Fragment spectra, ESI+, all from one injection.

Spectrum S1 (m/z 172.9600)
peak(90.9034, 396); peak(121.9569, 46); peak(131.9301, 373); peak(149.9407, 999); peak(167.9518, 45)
Likely inorganic or metal-containing ion. It comes off at 555 s.

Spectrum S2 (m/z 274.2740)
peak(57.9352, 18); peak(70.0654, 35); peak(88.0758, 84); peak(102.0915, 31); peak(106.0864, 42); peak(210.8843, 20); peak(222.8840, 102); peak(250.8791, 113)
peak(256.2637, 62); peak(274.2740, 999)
Composition C16H36NO2+; not identified further. It comes off at 709 s.

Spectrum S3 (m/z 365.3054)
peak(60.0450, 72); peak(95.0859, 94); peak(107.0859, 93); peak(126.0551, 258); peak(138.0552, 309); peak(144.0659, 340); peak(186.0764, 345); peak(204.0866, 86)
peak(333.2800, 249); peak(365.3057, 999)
Best ion formula, uncertain: C23H41O3+. A better scan would help confirm this. Some main peaks are unassigned, so the spectrum may be mixed. It comes off at 557 s.

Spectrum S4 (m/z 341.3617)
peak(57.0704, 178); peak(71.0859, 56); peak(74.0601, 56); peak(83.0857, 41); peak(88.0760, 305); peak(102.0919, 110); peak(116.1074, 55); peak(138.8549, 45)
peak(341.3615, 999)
By mass alone: 116.1074 C6H14NO+, 102.0919 C5H12NO+, 88.0760 C4H10NO+, 83.0857 C6H11+, 74.0601 C3H8NO+, 71.0859 C5H11+, 57.0704 C4H9+. It comes off at 569 s.

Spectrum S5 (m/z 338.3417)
peak(55.0548, 390) = C4H7+; peak(57.0704, 599) = C4H9+; peak(69.0704, 743) = C5H9+; peak(71.0859, 570) = C5H11+; peak(81.0703, 458) = C6H9+; peak(83.0858, 893) = C6H11+; peak(95.0858, 576) = C7H11+; peak(97.1013, 999) = C7H13+
peak(135.1167, 453) = C10H15+; peak(338.3424, 897) = precursor
Likely formula C22H43NO ([M+H]+, ion C22H44NO+). It comes off at 569 s.

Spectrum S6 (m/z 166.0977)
peak(83.0606, 114) = C4H7N2+; peak(115.9642, 330); peak(116.9721, 118); peak(124.0871, 999) = C6H10N3+; peak(125.0712, 111) = C6H9N2O+; peak(125.0823, 157); peak(133.9748, 92); peak(148.0867, 89) = C8H10N3+
peak(149.0714, 161) = C8H9N2O+; peak(166.0975, 475) = precursor
Likely formula C8H11N3O ([M+H]+, ion C8H12N3O+). A better scan would help confirm this. It comes off at 705 s.

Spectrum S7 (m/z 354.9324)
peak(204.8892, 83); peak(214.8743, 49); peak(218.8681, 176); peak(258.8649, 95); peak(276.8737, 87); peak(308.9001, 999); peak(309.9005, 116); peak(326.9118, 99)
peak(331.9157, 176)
Likely inorganic or metal-containing ion. It comes off at 710 s.

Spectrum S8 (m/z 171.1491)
peak(55.0545, 69) = C4H7+; peak(69.0703, 47) = C5H9+; peak(72.0447, 709) = C3H6NO+; peak(83.0858, 189) = C6H11+; peak(89.0711, 874) = C3H9N2O+; peak(121.9570, 56); peak(147.9457, 96); peak(171.1492, 999) = precursor
Likely formula C9H18N2O ([M+H]+, ion C9H19N2O+). It comes off at 554 s.
Structure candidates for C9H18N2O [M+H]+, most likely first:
  3-Cyclohexyl-1,1-dimethylurea, CN(C)C(=O)NC1CCCCC1 28%
  not listed 72%

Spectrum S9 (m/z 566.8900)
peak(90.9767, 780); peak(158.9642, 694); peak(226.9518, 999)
Likely inorganic or metal-containing ion. It comes off at 707 s.

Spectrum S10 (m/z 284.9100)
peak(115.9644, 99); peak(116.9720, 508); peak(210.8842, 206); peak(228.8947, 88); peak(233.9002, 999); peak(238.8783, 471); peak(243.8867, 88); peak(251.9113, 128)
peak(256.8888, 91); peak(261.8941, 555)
Likely inorganic or metal-containing ion. It comes off at 608 s.

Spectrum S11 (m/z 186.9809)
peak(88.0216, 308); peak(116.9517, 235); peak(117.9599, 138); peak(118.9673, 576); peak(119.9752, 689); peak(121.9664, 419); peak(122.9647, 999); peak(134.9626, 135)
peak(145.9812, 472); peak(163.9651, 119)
Likely inorganic or metal-containing ion. It comes off at 554 s.

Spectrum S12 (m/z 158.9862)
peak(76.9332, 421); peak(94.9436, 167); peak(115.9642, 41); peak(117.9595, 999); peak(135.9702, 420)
Likely inorganic or metal-containing ion. It comes off at 710 s.

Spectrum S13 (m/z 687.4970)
peak(67.0545, 58) = C5H7+; peak(69.0701, 24) = C5H9+; peak(81.0701, 90) = C6H9+; peak(93.0699, 37) = C7H9+; peak(95.0854, 74) = C7H11+; peak(337.2760, 137); peak(351.2303, 265) = C22H32NaO2+; peak(359.2555, 36) = C21H36NaO3+
peak(407.2564, 37) = C25H36NaO3+; peak(687.4972, 999) = precursor
Best ion formula, uncertain: C43H68NaO5+. It comes off at 603 s.

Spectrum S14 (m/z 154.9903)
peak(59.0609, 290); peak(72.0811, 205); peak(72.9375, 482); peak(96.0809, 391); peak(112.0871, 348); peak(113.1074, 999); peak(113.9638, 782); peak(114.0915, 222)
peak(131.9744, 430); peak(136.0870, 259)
Reads as iron adduct ion (FeC4H7N2O+). It comes off at 706 s.

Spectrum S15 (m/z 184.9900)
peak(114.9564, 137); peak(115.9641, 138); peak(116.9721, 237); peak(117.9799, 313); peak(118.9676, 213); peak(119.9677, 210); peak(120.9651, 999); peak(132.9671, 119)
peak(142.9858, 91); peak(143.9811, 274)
Likely inorganic or metal-containing ion. It comes off at 554 s.

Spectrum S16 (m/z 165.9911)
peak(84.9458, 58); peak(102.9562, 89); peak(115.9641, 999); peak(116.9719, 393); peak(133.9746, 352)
Likely inorganic or metal-containing ion. It comes off at 710 s.

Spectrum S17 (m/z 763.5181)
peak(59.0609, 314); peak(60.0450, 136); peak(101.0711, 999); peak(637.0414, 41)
By mass alone: 101.0711 C4H9N2O+, 60.0450 C2H6NO+, 59.0609 C2H7N2+. It comes off at 629 s.

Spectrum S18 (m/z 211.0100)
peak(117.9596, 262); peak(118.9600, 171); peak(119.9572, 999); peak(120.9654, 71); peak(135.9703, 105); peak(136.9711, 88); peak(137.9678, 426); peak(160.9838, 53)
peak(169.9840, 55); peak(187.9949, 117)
Likely inorganic or metal-containing ion. It comes off at 711 s.

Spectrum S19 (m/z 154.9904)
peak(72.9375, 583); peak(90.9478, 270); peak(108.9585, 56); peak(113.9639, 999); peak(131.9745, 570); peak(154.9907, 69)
Likely inorganic or metal-containing ion. It comes off at 569 s.

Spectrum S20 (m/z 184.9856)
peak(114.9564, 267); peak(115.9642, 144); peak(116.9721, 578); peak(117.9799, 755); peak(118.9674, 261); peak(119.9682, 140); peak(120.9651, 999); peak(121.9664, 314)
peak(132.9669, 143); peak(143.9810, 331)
Likely inorganic or metal-containing ion. It comes off at 626 s.

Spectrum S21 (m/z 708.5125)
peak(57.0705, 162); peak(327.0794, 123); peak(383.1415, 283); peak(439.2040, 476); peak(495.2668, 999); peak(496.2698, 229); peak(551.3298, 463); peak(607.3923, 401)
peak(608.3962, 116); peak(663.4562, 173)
Neutral losses: C2H7N to 663.4562. By mass alone: 57.0705 C4H9+. It comes off at 629 s.

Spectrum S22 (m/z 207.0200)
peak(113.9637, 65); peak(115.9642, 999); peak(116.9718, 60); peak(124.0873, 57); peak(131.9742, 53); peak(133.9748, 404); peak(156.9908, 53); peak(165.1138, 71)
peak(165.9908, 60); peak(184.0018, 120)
Unassigned. It comes off at 704 s.

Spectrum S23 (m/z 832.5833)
peak(57.0704, 62) = C4H9+; peak(81.0703, 87) = C6H9+; peak(86.0966, 628) = C5H12N+; peak(90.9767, 73); peak(91.0546, 65) = C7H7+; peak(119.0859, 55) = C9H11+; peak(146.9820, 999) = C2H5NaO4P+; peak(158.9653, 69)
peak(226.9524, 78); peak(649.5139, 233)
Likely formula C46H84NO8P ([M+Na]+, ion C46H84NNaO8P+). It comes off at 706 s.

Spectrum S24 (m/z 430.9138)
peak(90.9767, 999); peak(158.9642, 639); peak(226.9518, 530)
Reads as salt cluster ion (C6H6O12Na7+). It comes off at 706 s.

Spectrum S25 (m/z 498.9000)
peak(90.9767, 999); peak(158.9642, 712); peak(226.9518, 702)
Reads as salt cluster ion (C7H3O10F6Na6+). It comes off at 707 s.

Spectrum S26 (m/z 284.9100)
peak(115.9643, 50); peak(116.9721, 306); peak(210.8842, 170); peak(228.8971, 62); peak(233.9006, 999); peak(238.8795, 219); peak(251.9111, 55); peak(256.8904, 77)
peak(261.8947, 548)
Likely inorganic or metal-containing ion. It comes off at 638 s.

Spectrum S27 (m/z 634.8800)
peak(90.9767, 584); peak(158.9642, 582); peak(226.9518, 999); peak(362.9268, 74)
Likely inorganic or metal-containing ion. It comes off at 707 s.

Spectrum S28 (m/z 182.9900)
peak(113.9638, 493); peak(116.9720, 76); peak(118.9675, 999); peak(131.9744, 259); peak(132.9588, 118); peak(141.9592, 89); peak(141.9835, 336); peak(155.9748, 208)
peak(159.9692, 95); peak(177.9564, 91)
Likely inorganic or metal-containing ion. It comes off at 705 s.

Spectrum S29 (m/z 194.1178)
peak(58.0657, 171) = C3H8N+; peak(70.9420, 31); peak(111.9683, 192); peak(124.0870, 28); peak(129.9789, 113); peak(135.0443, 631) = C8H7O2+; peak(153.0773, 30); peak(194.1175, 999) = precursor
Likely formula C11H15NO2 ([M+H]+, ion C11H16NO2+). A better scan would help confirm this. It comes off at 555 s.

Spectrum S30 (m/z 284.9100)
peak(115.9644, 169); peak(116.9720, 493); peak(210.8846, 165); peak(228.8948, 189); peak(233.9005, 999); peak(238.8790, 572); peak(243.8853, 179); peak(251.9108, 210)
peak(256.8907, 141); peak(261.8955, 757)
Likely inorganic or metal-containing ion. It comes off at 577 s.

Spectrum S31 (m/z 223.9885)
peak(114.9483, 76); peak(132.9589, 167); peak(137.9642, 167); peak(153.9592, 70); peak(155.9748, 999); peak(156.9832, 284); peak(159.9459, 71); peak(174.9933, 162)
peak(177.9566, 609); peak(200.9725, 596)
Likely inorganic or metal-containing ion. It comes off at 708 s.

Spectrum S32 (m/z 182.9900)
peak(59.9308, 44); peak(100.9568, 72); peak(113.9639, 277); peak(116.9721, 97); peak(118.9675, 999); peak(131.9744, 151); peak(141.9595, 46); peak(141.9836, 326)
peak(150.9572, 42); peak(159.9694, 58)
Likely inorganic or metal-containing ion. It comes off at 563 s.

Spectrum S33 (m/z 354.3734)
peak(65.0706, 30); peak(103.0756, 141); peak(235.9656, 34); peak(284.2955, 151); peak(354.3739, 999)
Best ion formula, uncertain: C23H48NO+. It comes off at 557 s.

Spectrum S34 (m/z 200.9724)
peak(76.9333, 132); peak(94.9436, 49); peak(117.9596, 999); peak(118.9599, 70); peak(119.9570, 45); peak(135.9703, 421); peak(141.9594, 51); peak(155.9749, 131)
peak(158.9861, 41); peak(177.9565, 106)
Likely inorganic or metal-containing ion. It comes off at 711 s.

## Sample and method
Organism or sample type: Mus musculus
Acquired on: Q Exactive
Method: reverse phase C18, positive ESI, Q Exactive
Extract: methanol-water (1:1)
Material: duodenum
Title: ABX 3D Mouse Plates 1-16
Tags: 3DMouse
MassIVE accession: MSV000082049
